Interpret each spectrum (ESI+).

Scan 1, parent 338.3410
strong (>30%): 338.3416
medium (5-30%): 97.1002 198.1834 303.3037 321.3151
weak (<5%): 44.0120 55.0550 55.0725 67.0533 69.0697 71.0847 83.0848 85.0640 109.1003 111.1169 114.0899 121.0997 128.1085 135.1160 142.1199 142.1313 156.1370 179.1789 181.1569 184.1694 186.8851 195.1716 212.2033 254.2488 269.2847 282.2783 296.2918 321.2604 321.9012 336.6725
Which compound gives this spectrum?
A weak lead: FA 22:1 amide, C22H43NO, [M+H]+. (p = 0.58). RT 6.1 min.
Peaks:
  338.3416 C22H44NO+ precursor
  321.3151 C22H41O+ loss of NH3
  303.3037 C22H39+ loss of H2O + NH3
  296.2918 C19H38NO+ loss of C3H6
  282.2783 C18H36NO+ loss of C4H8
  254.2488 C16H32NO+ loss of C6H12
  198.1834 C12H24NO+
  184.1694 C11H22NO+
  181.1569 C12H21O+
  179.1789 C13H23+
  156.1370 C9H18NO+
  135.1160 C10H15+
  121.0997 C9H13+
  114.0899 C6H12NO+
  111.1169 C8H15+
  109.1003 C8H13+
  97.1002 C7H13+
  83.0848 C6H11+
  71.0847 C5H11+
  69.0697 C5H9+
  67.0533 C5H7+
  55.0550 C4H7+
  44.0120 CH2NO+

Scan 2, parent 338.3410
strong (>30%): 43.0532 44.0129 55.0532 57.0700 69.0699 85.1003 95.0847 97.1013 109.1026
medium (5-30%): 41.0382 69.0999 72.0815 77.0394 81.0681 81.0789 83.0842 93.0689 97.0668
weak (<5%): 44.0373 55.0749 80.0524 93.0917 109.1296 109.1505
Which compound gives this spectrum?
C22H44NO+; most likely C22H43NO as [M+H]+. No structure assigned. (p = 0.88). RT 6.1 min.
Peaks:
  97.1013 C7H13+
  95.0847 C7H11+
  93.0689 C7H9+
  85.1003 C6H13+
  83.0842 C6H11+
  77.0394 C6H5+
  72.0815 C4H10N+
  69.0699 C5H9+
  57.0700 C4H9+
  55.0532 C4H7+
  44.0129 CH2NO+
  43.0532 C3H7+
  41.0382 C3H5+

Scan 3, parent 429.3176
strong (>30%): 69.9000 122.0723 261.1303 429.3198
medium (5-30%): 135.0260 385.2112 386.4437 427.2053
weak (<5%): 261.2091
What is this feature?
Ion formula probably C22H46NaO6+. This scan alone may not settle the call. (p = 0.66). RT 6.1 min.
Peaks:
  429.3198 C22H46NaO6+ precursor
  261.1303 C10H22NaO6+
  122.0723 C8H10O+•

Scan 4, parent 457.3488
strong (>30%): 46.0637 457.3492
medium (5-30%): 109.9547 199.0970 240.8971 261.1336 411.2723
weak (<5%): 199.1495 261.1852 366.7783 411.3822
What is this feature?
Ion formula probably C24H50NaO6+. This scan alone may not settle the call. RT 6.1 min.

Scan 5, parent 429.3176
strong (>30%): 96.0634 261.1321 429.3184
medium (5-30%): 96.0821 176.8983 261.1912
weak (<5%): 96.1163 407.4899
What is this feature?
Ion formula probably C22H46NaO6+. This scan alone may not settle the call. RT 6.3 min.

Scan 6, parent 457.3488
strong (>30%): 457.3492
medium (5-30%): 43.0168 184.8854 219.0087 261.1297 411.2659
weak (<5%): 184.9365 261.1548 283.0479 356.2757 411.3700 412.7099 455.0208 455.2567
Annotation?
Ion formula probably C24H50NaO6+. This scan alone may not settle the call. RT 6.3 min.

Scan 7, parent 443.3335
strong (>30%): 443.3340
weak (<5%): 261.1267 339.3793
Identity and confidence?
Ion formula probably C23H48NaO6+. This scan alone may not settle the call. RT 6.5 min.

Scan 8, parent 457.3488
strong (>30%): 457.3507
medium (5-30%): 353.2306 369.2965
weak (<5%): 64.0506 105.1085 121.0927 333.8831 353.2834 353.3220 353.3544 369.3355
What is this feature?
Ion formula probably C24H50NaO6+. This scan alone may not settle the call. RT 6.5 min.

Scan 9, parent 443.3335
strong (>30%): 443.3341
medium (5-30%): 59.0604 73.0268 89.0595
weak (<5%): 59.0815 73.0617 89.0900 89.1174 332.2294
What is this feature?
Ion formula probably C23H48NaO6+. This scan alone may not settle the call. RT 6.5 min.

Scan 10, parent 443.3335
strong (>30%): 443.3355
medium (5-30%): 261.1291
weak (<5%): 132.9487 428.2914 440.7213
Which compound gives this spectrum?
Ion formula probably C23H48NaO6+. (p = 0.79). RT 6.5 min.
Peaks:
  443.3355 C23H48NaO6+ precursor
  261.1291 C10H22NaO6+
Candidates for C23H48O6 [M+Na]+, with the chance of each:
  2-[2-[2-[2-(2-tridecoxyethoxy)ethoxy]ethoxy]ethoxy]ethanol, CCCCCCCCCCCCCOCCOCCOCCOCCOCCO 0.29
  CC(C)CCCCCCCCCCOCCOCCOCCOCCOCCO 0.04
  not listed 0.67

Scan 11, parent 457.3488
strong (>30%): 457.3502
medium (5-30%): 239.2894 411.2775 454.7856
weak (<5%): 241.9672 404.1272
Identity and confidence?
Ion formula probably C24H50NaO6+. This scan alone may not settle the call. RT 6.6 min.

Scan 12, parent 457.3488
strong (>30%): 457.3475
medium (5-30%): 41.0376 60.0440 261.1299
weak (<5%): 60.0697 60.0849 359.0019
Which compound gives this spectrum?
Ion formula probably C24H50NaO6+. This scan alone may not settle the call. RT 6.6 min.

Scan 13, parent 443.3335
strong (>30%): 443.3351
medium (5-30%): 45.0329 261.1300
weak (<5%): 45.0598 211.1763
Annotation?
Ion formula probably C23H48NaO6+. (p = 0.51). RT 6.7 min.
Peaks:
  443.3351 C23H48NaO6+ precursor
  261.1300 C10H22NaO6+
  45.0329 C2H5O+
Candidates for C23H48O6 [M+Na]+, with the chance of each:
  2-[2-[2-[2-(2-tridecoxyethoxy)ethoxy]ethoxy]ethoxy]ethanol, CCCCCCCCCCCCCOCCOCCOCCOCCOCCO 0.28
  not listed 0.72

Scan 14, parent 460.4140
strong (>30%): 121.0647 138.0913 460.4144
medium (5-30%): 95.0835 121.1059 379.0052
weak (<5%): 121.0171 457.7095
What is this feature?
[M+H]+ of C30H53NO2; probably N-Docosanoyltyramine, CCCCCCCCCCCCCCCCCCCCCC(=O)NCCc1ccc(O)cc1 or a near isomer. (p = 0.76). RT 6.7 min.
Peaks:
  460.4144 C30H54NO2+ precursor
  138.0913 C8H12NO+
  121.0647 C8H9O+
Candidates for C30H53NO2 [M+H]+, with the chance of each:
  N-Docosanoyltyramine, CCCCCCCCCCCCCCCCCCCCCC(=O)NCCc1ccc(O)cc1 0.45
  not listed 0.55

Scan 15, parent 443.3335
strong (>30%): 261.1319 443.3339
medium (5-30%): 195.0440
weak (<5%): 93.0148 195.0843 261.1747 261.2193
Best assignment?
Composition C23H48NaO6+; not identified further. This scan alone may not settle the call. (p = 0.91). RT 6.7 min.
Peaks:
  443.3339 C23H48NaO6+ precursor
  261.1319 C10H22NaO6+
  195.0843 C7H15O6+
Candidates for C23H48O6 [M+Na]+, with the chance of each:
  2-[2-[2-[2-(2-tridecoxyethoxy)ethoxy]ethoxy]ethoxy]ethanol, CCCCCCCCCCCCCOCCOCCOCCOCCOCCO 0.12
  CCCCCCCCC(CCCC)OCCOCCOCCOCCOCCO 0.07
  CCCCCCCC(CCCCC)OCCOCCOCCOCCOCCO 0.05
  CC(C)CCCCCCCCCCOCCOCCOCCOCCOCCO 0.04
  CCCCCCCCCC(CCC)OCCOCCOCCOCCOCCO 0.03
  not listed 0.69

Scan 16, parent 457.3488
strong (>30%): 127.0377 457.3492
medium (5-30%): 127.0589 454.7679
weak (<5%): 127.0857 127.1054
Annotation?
Ion formula probably C24H50NaO6+. This scan alone may not settle the call. (p = 0.76). RT 6.8 min.
Peaks:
  457.3492 C24H50NaO6+ precursor
  127.0377 C6H7O3+
Candidates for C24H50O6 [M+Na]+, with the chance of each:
  CCCCCCCCCCCCCCOCCOCCOCCOCCOCCO 0.16
  not listed 0.84

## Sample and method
Organism: Thapsia garganica
Preparation in this study: Tissues snap frozen, stored at -20C, extracted and analysed by LC-MS on an Agilent 6545 Q-TOF.
Title: Thapsia Chemical Defense
